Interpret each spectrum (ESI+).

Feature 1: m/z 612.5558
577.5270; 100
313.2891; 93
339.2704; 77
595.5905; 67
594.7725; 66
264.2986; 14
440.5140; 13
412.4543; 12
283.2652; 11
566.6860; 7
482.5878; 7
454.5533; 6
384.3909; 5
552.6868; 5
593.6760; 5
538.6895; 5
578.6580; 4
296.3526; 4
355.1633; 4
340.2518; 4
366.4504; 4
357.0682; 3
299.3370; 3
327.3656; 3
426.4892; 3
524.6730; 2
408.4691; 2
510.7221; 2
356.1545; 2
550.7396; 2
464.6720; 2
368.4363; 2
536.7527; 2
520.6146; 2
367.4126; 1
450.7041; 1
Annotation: Ion formula probably C37H74NO5+. Observed at 3721 s.

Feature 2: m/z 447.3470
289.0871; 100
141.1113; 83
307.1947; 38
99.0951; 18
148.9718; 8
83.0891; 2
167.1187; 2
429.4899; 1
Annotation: Ion formula probably C28H47O4+. Much of the strong signal is not assigned to this ion. Observed at 3739 s.

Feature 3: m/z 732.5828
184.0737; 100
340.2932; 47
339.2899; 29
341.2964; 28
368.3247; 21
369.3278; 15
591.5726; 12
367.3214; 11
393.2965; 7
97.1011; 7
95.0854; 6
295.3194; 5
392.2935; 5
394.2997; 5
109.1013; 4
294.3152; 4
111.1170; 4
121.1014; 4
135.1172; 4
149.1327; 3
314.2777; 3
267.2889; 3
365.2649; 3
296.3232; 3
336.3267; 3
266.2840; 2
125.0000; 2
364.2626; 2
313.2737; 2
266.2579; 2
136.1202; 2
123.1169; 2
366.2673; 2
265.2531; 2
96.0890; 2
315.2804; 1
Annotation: By mass alone: 97.1011 C7H13+, 95.0854 C7H11+. Observed at 3668 s.

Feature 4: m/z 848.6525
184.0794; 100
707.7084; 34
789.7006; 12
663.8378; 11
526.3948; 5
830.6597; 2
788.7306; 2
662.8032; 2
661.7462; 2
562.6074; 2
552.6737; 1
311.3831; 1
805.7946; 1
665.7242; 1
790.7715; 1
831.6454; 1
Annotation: Ion formula probably C50H91NO7P+. Much of the strong signal is not assigned to this ion. Observed at 3664 s.

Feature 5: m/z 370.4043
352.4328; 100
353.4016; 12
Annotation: Ion formula probably C24H52NO+. Observed at 3631 s.

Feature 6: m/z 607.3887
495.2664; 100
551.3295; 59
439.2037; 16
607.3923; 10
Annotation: Ion C38H56O4P+, likely [M+H]+ of C38H55O4P; structure open. Observed at 3609 s.
Chance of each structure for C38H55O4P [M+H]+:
  CC(C)(C)c1ccc(OP(=O)(Oc2ccc(C(C)(C)C)cc2C(C)(C)C)Oc2ccc(C(C)(C)C)cc2C(C)(C)C)cc1 (in silico), p=16%
  (2-tert-butylphenyl) bis(2,4-ditert-butylphenyl) phosphate, CC(C)(C)c1ccc(OP(=O)(Oc2ccccc2C(C)(C)C)Oc2ccc(C(C)(C)C)cc2C(C)(C)C)c(C(C)(C)C)c1, p=4%
  not listed, p=80%
Peaks:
  m/z 439.2037 C26H32O4P+
  m/z 495.2664 C30H40O4P+
  m/z 551.3295 C34H48O4P+ (C4H8 lost)
  m/z 607.3923 C38H56O4P+ (precursor)

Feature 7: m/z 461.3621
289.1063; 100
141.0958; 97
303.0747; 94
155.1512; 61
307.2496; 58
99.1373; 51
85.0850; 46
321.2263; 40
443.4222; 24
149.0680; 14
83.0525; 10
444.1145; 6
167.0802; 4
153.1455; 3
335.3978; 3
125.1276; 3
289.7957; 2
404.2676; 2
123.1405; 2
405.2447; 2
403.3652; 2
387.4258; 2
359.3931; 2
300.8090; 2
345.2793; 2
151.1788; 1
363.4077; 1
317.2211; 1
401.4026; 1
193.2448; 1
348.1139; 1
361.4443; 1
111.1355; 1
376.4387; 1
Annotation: The ion is C29H49O4+. This scan alone may not settle the call. Much of the strong signal is not assigned to this ion. Observed at 3698 s.

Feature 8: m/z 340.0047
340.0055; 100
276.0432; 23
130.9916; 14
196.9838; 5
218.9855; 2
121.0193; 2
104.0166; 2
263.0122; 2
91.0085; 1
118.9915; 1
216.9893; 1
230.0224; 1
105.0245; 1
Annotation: Candidate ion formulas, none certain: C12H10N3O5S2+ 0.25. Observed at 3778 s.

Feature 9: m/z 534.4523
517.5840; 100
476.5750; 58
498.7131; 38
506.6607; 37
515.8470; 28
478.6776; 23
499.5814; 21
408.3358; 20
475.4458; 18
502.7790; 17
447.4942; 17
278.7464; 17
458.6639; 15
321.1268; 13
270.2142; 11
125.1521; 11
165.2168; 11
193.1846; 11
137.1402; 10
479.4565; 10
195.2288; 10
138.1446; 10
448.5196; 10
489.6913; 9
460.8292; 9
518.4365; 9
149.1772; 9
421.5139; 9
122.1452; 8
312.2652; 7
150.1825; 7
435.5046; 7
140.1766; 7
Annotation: The ion is C33H60NO4+. This scan alone may not settle the call. Observed at 3627 s.

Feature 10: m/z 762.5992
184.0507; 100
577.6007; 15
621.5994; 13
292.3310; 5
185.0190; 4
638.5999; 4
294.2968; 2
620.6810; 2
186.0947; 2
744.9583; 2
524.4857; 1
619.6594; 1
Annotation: Tentatively the lipid PC 34:0 (C42H84NO8P, [M+H]+). This scan alone may not settle the call. Observed at 3620 s.

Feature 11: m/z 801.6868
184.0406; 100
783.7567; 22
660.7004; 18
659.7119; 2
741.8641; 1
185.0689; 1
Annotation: Probably PE-Cer 44:1;O2, C46H93N2O6P, as [M+H]+. This scan alone may not settle the call. Observed at 3794 s.
Peaks:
  m/z 660.7004 C45H90NO+

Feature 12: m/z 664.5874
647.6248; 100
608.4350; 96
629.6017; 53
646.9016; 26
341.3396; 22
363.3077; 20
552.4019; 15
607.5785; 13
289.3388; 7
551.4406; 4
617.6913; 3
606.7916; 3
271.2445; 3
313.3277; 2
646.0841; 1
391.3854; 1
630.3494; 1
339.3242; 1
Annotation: Ion formula probably C41H78NO5+. This scan alone may not settle the call. Much of the strong signal is not assigned to this ion. Observed at 3805 s.

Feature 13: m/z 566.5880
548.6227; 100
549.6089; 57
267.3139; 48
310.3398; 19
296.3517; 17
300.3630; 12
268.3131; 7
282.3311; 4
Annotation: The ion is C37H76NO2+. This scan alone may not settle the call. Observed at 3628 s.

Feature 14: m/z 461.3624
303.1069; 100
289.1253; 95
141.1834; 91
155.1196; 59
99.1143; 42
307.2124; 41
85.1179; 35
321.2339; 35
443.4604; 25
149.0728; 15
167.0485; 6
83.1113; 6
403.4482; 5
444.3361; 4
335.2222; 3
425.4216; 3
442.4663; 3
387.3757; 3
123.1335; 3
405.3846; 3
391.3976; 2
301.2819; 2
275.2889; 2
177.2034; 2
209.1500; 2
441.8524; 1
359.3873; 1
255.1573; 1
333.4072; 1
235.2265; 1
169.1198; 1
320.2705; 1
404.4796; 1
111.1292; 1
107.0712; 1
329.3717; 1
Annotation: The ion is C29H49O4+. This scan alone may not settle the call. Much of the strong signal is not assigned to this ion. Observed at 3630 s.

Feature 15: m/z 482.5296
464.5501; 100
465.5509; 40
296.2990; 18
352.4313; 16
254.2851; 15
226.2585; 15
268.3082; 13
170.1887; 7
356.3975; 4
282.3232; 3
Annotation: The ion is C32H68NO+. This scan alone may not settle the call. Observed at 3799 s.

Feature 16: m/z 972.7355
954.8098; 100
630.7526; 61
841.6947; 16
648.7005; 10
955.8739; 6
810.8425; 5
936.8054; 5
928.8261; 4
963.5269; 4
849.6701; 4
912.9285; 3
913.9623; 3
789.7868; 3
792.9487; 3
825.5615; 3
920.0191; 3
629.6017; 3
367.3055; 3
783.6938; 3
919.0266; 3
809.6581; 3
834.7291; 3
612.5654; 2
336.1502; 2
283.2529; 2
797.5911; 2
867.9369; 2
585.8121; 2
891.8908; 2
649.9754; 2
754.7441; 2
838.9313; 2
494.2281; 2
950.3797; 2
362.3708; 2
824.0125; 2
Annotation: Ion formula probably C54H102NO13+. This scan alone may not settle the call. Observed at 3636 s.

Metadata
Organism or sample type: Homo sapiens
Acquired on: LTQ Orbitrap Velos
Material: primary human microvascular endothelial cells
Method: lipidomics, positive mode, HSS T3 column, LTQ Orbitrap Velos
Extract: MPLEx chloroform phase (lipids)
Treatment: mock infection
Time: 0 h
Data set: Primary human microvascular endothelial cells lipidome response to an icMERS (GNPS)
